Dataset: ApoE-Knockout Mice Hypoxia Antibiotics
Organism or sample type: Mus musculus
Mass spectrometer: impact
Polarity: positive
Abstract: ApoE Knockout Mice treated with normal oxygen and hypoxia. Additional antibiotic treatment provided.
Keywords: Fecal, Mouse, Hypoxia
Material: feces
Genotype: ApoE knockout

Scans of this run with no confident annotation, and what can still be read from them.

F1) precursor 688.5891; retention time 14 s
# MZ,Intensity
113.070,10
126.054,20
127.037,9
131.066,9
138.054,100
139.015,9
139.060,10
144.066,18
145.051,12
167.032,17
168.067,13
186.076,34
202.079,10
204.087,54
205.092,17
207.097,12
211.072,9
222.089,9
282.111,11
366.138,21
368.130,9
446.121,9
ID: By mass alone: 144.066 C6H10NO3+, 113.070 C5H9N2O+. No formula scored well. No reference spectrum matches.

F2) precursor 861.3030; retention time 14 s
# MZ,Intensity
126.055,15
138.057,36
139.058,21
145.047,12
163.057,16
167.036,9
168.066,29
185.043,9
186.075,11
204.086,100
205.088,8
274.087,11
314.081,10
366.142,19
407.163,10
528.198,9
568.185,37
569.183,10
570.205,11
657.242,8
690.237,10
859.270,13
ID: By mass alone: 168.066 C8H10NO3+, 126.055 C6H8NO2+. No formula scored well. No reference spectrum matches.

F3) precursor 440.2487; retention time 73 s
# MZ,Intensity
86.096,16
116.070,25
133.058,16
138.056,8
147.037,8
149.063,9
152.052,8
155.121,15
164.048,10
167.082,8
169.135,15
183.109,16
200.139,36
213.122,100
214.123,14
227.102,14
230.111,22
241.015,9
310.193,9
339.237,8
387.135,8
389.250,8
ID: By mass alone: 116.070 C5H10NO2+, 86.096 C5H12N+. Commonly read as 86.096 (leucine or isoleucine immonium), though other structures fit. No formula scored well. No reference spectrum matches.

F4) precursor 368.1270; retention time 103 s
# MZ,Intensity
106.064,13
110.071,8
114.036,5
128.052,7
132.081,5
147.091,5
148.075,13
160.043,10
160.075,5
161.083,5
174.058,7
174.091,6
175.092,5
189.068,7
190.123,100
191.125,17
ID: Tentative composition C16H22N3O5S+.
Peak assignments: 106.064 = C7H8N+; 110.071 = C5H8N3+; 114.036 = C5H8NS+; 128.052 = C6H10NS+; 147.091 = C9H11N2+; 148.075 = C9H10NO+; 160.075 = C10H10NO+; 174.058 = C7H12NO2S+; 174.091 = C11H12NO+; 190.123 = C12H16NO+
Structure candidates for C16H21N3O5S [M+H]+, most likely first: CC1(C)SC(C(NC(=O)C(N)c2ccccc2)C(=O)O)NC1C(=O)O, p=0.39; CC1(C)SC(C(NC(=O)C(N)c2ccccc2)C2OO2)NC1C(=O)O, p=0.03; CC(C)(S)C(N=CC(NC(=O)C(N)c1ccccc1)C(=O)O)C(=O)O (in silico), p=0.03; something else, p=0.55

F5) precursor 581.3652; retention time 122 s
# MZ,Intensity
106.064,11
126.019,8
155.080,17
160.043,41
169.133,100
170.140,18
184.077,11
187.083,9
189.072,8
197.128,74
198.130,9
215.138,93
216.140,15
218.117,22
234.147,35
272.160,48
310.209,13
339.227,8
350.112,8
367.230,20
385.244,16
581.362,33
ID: Tentative composition C28H49N6O7+.
Peak assignments: 106.064 = C7H8N+; 126.019 = C5H4NO3+; 155.080 = C7H11N2O2+; 169.133 = C9H17N2O+; 170.140 = C7H16N5+; 197.128 = C10H17N2O2+; 215.138 = C10H19N2O3+; 218.117 = C13H16NO2+; 234.147 = C14H20NO2+; 272.160 = C12H22N3O4+; 339.227 = C18H31N2O4+; 385.244 = C18H33N4O5+; 581.362 = precursor
Structure candidates for C28H48N6O7 [M+H]+, most likely first: CC(C)CC(NC(=O)C(NC(=O)C1CCCN1)C(C)C)C(=O)NCC(=O)N1CCCC1C(=O)NC(C(=O)O)C(C)C, p=0.34; something else, p=0.66

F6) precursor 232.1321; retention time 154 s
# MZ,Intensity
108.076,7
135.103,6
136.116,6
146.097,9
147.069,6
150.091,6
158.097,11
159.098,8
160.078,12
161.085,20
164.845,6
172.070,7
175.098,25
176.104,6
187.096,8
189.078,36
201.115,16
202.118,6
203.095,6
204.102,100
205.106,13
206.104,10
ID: C14H18NO2+; most likely C14H17NO2 as [M+H]+. No structure assigned. This scan alone may not settle the call.
Peak assignments: 150.091 = C9H12NO+; 175.098 = C11H13NO+•; 189.078 = C11H11NO2+•; 201.115 = C13H15NO+•; 204.102 = C12H14NO2+

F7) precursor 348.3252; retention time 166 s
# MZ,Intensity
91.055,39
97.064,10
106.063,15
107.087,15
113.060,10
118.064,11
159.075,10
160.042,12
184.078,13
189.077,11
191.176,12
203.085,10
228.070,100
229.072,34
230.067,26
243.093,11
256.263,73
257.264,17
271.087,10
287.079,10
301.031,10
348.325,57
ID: Tentative composition C23H42NO+. This scan alone may not settle the call. Some main peaks are unassigned, so the spectrum may be mixed.

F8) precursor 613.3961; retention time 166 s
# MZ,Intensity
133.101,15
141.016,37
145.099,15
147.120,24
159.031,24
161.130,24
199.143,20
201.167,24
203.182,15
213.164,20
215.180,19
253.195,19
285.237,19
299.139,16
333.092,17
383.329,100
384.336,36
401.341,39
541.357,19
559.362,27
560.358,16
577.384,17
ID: Tentative composition C33H57O10+.

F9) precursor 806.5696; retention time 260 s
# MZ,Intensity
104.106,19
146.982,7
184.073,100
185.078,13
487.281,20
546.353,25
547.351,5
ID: Likely the lipid PC 38:6 (C46H80NO8P, [M+H]+). This scan alone may not settle the call.
Peak assignments: 104.106 = C5H14NO+; 184.073 = C5H15NO4P+; 487.281 = C25H44O7P+; 546.353 = C28H53NO7P+; 547.351 = C32H52O5P+

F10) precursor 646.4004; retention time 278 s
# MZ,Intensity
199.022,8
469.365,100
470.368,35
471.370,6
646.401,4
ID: No formula scored well. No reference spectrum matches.

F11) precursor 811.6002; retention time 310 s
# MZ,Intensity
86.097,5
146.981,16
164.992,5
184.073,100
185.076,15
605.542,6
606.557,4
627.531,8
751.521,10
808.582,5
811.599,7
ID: Likely the lipid PC 38:4 (C46H84NO8P, [M+H]+). What was isolated is the M+1 isotope of that ion.

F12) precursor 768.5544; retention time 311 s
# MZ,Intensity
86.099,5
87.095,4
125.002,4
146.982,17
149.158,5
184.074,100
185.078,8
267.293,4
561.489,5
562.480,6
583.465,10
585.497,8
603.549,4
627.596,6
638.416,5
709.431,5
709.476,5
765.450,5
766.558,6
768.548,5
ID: Tentative composition C43H79NO8P+.
Peak assignments: 184.074 = C12H10NO+; 562.480 = C35H64NO4+; 583.465 = C31H68O7P+; 638.416 = C35H61NO7P+; 709.476 = C40H70O8P+; 768.548 = precursor

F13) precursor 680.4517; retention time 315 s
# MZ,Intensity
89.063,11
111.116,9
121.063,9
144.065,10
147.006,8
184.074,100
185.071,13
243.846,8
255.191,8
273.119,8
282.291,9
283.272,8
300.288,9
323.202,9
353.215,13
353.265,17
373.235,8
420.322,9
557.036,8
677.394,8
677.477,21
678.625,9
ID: Tentative composition C34H67NO10P+. This scan alone may not settle the call.
Peak assignments: 111.116 = C8H15+; 144.065 = C6H10NO3+; 184.074 = C5H15NO4P+; 300.288 = C18H38NO2+; 353.265 = C21H37O4+; 420.322 = C22H47NO4P+

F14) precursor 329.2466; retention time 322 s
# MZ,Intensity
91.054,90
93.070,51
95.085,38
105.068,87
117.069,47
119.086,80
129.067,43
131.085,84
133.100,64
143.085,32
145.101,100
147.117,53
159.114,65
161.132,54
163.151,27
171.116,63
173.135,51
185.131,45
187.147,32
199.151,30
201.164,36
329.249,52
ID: By mass alone: 171.116 C13H15+, 161.132 C12H17+, 147.117 C11H15+, 145.101 C11H13+, 143.085 C11H11+, 133.100 C10H13+, 131.085 C10H11+, 119.086 C9H11+, 117.069 C9H9+, 95.085 C7H11+, 93.070 C7H9+, 91.054 C7H7+. Commonly read as 91.054 (benzyl or tropylium), though other structures fit. No formula scored well. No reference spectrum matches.

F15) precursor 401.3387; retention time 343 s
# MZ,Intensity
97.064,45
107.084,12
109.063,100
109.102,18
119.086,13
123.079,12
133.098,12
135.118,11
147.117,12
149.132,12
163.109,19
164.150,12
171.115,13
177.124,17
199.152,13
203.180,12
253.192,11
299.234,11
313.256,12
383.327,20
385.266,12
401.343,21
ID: The ion is C27H45O2+. This scan alone may not settle the call.

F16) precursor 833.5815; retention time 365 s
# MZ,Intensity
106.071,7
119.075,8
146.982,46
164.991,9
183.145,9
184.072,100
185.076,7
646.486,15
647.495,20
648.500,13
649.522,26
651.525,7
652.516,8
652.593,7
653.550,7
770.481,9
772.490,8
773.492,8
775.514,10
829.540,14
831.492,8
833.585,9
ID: Tentative composition C47H82N2O8P+.
Peak assignments: 184.072 = C5H15NO4P+; 775.514 = C44H74NO8P+•; 833.585 = precursor

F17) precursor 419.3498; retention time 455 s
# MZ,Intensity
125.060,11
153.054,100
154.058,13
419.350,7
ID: By mass alone: 153.054 C8H9O3+, 125.060 C7H9O2+. No formula scored well. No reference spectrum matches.
